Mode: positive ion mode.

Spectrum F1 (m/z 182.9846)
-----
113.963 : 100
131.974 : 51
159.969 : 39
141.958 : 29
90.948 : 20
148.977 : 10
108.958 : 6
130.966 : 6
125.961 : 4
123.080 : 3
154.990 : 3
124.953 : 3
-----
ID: Reads as iron adduct ion (FeC5H7N2O2+). Observed at 4.9 min.

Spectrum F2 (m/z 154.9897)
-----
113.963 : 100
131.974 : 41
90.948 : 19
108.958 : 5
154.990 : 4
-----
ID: Reads as inorganic or metal-containing ion. Observed at 4.9 min.

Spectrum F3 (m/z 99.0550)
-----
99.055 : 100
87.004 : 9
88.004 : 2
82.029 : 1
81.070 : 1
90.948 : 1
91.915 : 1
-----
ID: The ion is C4H7N2O+. A better scan would help confirm this. Observed at 5.0 min.

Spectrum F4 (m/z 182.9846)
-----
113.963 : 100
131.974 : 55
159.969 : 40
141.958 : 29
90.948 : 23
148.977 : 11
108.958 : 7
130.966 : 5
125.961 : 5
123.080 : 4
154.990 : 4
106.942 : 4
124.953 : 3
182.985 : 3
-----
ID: Reads as inorganic or metal-containing ion. Observed at 5.0 min.

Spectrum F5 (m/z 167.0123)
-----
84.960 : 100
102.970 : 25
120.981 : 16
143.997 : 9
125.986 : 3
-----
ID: Reads as inorganic or metal-containing ion. Observed at 5.0 min.

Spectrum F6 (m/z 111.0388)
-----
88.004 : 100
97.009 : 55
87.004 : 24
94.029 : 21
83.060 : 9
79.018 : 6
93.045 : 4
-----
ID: No confident formula. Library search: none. Observed at 5.0 min.

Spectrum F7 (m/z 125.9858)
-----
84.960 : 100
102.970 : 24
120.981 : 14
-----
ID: Reads as calcium adduct ion (CaC3H4NO2+). Observed at 5.1 min.

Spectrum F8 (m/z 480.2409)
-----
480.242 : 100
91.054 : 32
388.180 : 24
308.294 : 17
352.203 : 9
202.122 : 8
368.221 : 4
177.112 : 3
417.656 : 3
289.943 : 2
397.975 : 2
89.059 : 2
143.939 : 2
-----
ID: Low-mass fragments fit 91.054 C7H7+, 89.059 C4H9O2+. Often a marker: 91.054 (benzyl or tropylium); isomers are possible. Ranked ion formulas (unconfirmed): C25H38NO6S+ 0.20. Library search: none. Observed at 5.1 min.

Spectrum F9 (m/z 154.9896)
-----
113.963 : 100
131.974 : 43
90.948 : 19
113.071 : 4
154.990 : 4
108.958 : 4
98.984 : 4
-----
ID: Reads as inorganic or metal-containing ion. Observed at 5.1 min.

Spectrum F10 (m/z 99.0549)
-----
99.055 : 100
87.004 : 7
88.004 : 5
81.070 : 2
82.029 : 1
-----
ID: C4H7N2O+; most likely C4H6N2O as [M+H]+. No structure assigned. Observed at 5.1 min.

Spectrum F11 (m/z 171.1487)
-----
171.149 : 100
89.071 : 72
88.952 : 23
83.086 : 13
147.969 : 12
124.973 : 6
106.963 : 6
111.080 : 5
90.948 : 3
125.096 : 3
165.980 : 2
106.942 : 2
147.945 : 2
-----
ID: C9H19N2O+; most likely C9H18N2O as [M+H]+. No structure assigned. Observed at 5.1 min.
Annotated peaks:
  m/z 171.149 precursor
  m/z 111.080 C7H11O+
  m/z 89.071 C3H9N2O+
  m/z 83.086 C6H11+

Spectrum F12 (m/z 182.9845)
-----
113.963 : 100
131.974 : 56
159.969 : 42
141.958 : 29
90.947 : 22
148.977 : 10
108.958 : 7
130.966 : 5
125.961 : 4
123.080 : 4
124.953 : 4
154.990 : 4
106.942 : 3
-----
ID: Reads as iron adduct ion (FeC5H7N2O2+). Observed at 5.1 min.

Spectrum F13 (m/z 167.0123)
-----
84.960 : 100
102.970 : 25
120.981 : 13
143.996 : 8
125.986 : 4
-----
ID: Reads as inorganic or metal-containing ion. Observed at 5.2 min.

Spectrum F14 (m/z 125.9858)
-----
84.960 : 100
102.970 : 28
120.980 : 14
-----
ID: Reads as calcium adduct ion (CaC3H4NO2+). Observed at 5.2 min.

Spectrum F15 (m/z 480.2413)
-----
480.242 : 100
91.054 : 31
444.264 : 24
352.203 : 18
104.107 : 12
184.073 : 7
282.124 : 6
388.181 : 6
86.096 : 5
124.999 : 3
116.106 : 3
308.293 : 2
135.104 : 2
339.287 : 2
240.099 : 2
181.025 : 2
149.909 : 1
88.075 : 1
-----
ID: Neutral losses: HCl to 444.264. Low-mass fragments fit 104.107 C5H14NO+, 91.054 C7H7+, 86.096 C5H12N+. Often a marker: 104.107 (choline), 91.054 (benzyl or tropylium); isomers are possible. No confident formula. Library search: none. Observed at 5.2 min.

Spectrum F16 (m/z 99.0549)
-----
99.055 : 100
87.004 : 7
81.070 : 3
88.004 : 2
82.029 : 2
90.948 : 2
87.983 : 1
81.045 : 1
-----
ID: C4H7N2O+; most likely C4H6N2O as [M+H]+. No structure assigned. Observed at 5.2 min.

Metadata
Sample origin: Homo sapiens
Mass spectrometer: Q Exactive
Study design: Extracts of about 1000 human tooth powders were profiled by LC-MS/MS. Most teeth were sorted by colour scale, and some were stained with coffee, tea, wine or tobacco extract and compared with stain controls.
Clinical group: no disease reported
Extract: methanol-water (1:1)
Method: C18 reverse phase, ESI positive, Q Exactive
Material: tooth powder
Data set: phase2 1000 teeth
Repository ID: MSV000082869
